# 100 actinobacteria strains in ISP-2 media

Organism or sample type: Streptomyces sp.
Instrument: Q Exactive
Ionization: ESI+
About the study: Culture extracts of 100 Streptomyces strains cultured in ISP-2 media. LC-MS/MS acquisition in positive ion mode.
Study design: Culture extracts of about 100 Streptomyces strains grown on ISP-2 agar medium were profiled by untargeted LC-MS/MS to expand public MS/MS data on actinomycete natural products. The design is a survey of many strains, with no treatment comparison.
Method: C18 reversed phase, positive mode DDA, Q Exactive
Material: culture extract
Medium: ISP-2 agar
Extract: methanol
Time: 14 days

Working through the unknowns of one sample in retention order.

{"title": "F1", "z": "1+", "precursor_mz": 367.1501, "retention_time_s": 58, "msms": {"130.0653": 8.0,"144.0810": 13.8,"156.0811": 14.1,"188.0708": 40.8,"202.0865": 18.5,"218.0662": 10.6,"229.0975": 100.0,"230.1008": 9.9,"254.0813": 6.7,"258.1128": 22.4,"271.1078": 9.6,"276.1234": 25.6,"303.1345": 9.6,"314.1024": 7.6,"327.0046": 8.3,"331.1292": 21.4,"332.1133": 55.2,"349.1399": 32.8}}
Mass differences fit H2O to 349.1399, H2O + NH3 to 332.1133, 2 H2O to 331.1292. Likely 1-beta-D-Glucopyranosyl-L-tryptophan, NC(Cc1cn(C2OC(CO)C(O)C(O)C2O)c2ccccc12)C(=O)O or a close isomer (C17H22N2O7, [M+H]+). Estimated probability 0.84.
Structure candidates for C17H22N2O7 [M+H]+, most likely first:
  Tryptophan 2-C-mannoside, NC(Cc1c(C2OC(CO)C(O)C(O)C2O)[nH]c2ccccc12)C(=O)O 0.30
  1-beta-D-Glucopyranosyl-L-tryptophan, NC(Cc1cn(C2OC(CO)C(O)C(O)C2O)c2ccccc12)C(=O)O 0.22
  O=C(O)C1Cc2c([nH]c3ccccc23)C(C(O)C(O)C(O)C(O)CO)N1 0.03
  none of these 0.45

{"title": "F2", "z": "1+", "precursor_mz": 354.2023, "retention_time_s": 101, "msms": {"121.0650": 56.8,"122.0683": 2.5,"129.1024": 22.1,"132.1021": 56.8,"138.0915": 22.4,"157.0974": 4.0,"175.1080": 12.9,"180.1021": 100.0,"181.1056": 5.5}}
Best ion formula, uncertain: C17H28N3O5+. Another ion of the same compound would help confirm this. Estimated probability 0.77.

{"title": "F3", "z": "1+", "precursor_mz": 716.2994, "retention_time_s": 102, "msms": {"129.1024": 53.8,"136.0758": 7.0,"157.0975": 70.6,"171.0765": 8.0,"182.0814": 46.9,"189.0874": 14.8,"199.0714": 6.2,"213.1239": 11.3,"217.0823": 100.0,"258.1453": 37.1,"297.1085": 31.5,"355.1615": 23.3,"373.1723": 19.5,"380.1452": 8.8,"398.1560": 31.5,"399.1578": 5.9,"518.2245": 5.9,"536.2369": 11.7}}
Mass differences fit C6H12O6 to 536.2369. By mass alone: 171.0765 C7H11N2O3+, 136.0758 C8H10NO+, 129.1024 C6H13N2O+. No confident formula. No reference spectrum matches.

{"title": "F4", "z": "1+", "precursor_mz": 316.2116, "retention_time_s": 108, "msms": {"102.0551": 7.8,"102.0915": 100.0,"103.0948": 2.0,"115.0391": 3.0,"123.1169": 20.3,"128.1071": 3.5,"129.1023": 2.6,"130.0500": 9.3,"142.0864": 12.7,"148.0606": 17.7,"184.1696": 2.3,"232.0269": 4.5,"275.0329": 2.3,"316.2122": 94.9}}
Fragment formulas: 148.0606 C5H10NO4+, 142.0864 C7H12NO2+, 123.1169 C9H15+, 102.0915 C5H12NO+. Best ion formula, uncertain: C16H30NO5+. Estimated probability 0.84.
Structure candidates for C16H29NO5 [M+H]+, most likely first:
  CC1(C)CC(OC(=O)CCCC(=O)O)CC(C)(C)N1CCO (in silico) 0.12
  none of these 0.88

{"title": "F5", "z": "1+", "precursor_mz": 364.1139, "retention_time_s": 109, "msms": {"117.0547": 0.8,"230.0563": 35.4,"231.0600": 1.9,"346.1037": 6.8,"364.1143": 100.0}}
Mass differences fit H2O to 346.1037. Likely 7,8-Didemethyl-8-hydroxy-5-deazariboflavin, O=c1nc2n(CC(O)C(O)C(O)CO)c3cc(O)ccc3cc-2c(=O)[nH]1 (C16H17N3O7, [M+H]+). Estimated probability 0.81.
Structure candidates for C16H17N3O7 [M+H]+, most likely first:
  7,8-Didemethyl-8-hydroxy-5-deazariboflavin, O=c1nc2n(CC(O)C(O)C(O)CO)c3cc(O)ccc3cc-2c(=O)[nH]1 0.81
  none of these 0.19

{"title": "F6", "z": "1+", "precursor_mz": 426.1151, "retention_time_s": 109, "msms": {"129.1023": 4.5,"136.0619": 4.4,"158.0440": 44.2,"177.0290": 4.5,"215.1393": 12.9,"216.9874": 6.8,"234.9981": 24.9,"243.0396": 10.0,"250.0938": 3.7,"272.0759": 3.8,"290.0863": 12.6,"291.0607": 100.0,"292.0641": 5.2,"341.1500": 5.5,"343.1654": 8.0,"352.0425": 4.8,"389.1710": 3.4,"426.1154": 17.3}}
Ion C14H22N5NaO7P+, likely [M+Na]+ of C14H22N5O7P; structure open. Estimated probability 0.98.
Structure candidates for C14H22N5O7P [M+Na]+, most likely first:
  B-Factor, CCCCOP(=O)(O)OC1C(CO)OC(n2cnc3c(N)ncnc32)C1O 0.30
  CCCCOP(=O)(O)OC1C(O)C(CO)OC1n1cnc2c(N)ncnc21 (in silico) 0.04
  none of these 0.66

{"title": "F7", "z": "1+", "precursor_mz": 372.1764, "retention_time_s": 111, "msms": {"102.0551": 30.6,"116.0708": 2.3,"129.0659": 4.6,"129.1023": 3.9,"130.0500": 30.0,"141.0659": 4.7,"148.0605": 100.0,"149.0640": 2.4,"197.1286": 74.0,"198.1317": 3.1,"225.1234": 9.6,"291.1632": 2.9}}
Main product ions: 197.1286 C10H17N2O2+, 148.0605 C5H10NO4+, 102.0551 C4H8NO2+. Ion C16H26N3O7+, likely [M+H]+ of C16H25N3O7; structure open. Estimated probability 0.90.
Structure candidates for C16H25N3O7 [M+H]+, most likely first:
  CC(C)CC(NC(=O)C1CCC(=O)N1)C(=O)NC(CCC(=O)O)C(=O)O (in silico) 0.11
  CCC(C)C(NC(=O)C1CCC(=O)N1)C(=O)NC(CCC(=O)O)C(=O)O (in silico) 0.03
  none of these 0.86

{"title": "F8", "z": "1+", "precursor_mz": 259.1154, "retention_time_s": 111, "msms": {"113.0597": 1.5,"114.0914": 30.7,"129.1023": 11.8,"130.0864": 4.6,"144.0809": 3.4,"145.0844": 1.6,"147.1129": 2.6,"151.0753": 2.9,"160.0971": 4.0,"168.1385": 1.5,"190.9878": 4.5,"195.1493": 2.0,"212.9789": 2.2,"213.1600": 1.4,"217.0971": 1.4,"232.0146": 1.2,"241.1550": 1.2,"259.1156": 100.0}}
By mass alone: 147.1129 C6H15N2O2+, 130.0864 C6H12NO2+, 129.1023 C6H13N2O+, 114.0914 C6H12NO+. No confident formula. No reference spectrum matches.

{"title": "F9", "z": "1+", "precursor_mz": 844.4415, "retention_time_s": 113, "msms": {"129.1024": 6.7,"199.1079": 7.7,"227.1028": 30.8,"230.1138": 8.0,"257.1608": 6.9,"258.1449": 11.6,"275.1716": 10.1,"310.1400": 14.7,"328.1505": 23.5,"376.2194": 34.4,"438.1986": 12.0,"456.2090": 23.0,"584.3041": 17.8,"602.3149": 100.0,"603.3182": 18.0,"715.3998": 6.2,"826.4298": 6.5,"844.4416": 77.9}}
Fragments: 826.4298 C36H60N9O13+, 257.1608 C11H21N4O3+, 199.1079 C9H15N2O3+, 129.1024 C6H13N2O+. Best ion formula, uncertain: C36H62N9O14+. Estimated probability 0.68.

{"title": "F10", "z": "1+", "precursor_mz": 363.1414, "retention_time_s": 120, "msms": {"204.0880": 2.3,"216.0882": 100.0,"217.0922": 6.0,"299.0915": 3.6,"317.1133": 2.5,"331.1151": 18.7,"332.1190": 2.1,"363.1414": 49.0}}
Mass differences fit CH4O to 331.1151. No confident formula. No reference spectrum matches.

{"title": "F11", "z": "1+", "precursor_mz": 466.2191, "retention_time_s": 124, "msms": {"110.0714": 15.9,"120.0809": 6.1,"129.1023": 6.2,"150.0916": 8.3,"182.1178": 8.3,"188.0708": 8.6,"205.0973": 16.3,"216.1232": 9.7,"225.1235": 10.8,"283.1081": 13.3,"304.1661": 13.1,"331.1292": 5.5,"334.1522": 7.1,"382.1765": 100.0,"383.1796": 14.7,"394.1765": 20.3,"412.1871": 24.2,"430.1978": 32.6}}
Mass differences fit 2 H2O to 430.1978, 3 H2O to 412.1871, C6H10O5 to 304.1661. Peaks explained: 430.1978 C22H28N3O6+, 412.1871 C22H26N3O5+, 394.1765 C22H24N3O4+, 382.1765 C21H24N3O4+. Ion C22H32N3O8+, likely [M+H]+ of C22H31N3O8; structure open. Estimated probability 0.80.

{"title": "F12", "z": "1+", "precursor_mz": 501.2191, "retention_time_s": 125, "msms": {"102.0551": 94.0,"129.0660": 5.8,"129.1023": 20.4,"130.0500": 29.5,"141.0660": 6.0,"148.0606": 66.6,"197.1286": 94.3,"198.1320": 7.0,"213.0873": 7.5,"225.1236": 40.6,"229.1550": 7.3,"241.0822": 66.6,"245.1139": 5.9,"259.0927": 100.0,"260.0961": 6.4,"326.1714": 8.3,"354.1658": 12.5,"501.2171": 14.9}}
Assigned ions: 259.0927 C10H15N2O6+, 241.0822 C10H13N2O5+, 225.1236 C11H17N2O3+, 197.1286 C10H17N2O2+, 148.0606 C5H10NO4+, 102.0551 C4H8NO2+. Ion C21H33N4O10+, likely [M+H]+ of C21H32N4O10; structure open. Likely class: Polypeptides. Estimated probability 0.87.
Structure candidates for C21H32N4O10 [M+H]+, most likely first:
  CC(C)CC(NC(=O)C1CCC(=O)N1)C(=O)NC(CCC(=O)O)C(=O)NC(CCC(=O)O)C(=O)O (in silico) 0.08
  CCC(C)C(NC(=O)C1CCC(=O)N1)C(=O)NC(CCC(=O)O)C(=O)NC(CCC(=O)O)C(=O)O (in silico) 0.07
  none of these 0.85

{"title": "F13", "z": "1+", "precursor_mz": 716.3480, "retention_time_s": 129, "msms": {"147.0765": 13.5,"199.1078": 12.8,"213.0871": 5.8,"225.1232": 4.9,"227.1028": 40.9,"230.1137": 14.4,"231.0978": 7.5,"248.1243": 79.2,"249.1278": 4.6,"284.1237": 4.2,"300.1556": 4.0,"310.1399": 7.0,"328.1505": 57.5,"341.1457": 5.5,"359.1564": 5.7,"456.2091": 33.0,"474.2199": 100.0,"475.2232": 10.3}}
Best ion formula, uncertain: C30H50N7O13+. Estimated probability 0.68.

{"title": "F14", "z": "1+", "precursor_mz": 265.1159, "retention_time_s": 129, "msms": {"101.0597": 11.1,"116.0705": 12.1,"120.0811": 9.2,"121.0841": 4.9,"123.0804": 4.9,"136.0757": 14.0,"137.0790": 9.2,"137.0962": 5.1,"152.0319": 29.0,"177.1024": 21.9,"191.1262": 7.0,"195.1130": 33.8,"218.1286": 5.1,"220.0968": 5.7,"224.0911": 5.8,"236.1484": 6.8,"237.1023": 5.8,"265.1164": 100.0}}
Best ion formula, uncertain: C11H18N2NaO4+. This scan alone may not settle the call. Estimated probability 0.72.

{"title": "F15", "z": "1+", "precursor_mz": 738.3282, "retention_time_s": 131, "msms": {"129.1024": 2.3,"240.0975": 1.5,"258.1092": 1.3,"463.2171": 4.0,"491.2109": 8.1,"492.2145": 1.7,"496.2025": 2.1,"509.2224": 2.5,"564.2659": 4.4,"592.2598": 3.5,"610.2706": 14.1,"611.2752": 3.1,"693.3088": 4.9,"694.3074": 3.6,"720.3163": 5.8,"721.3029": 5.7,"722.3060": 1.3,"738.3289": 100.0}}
Mass differences fit NH3 to 721.3029, H2O to 720.3163, CH3NO to 693.3088. Ion C30H49N7NaO13+, likely [M+Na]+ of C30H49N7O13; structure open. Estimated probability 0.80.
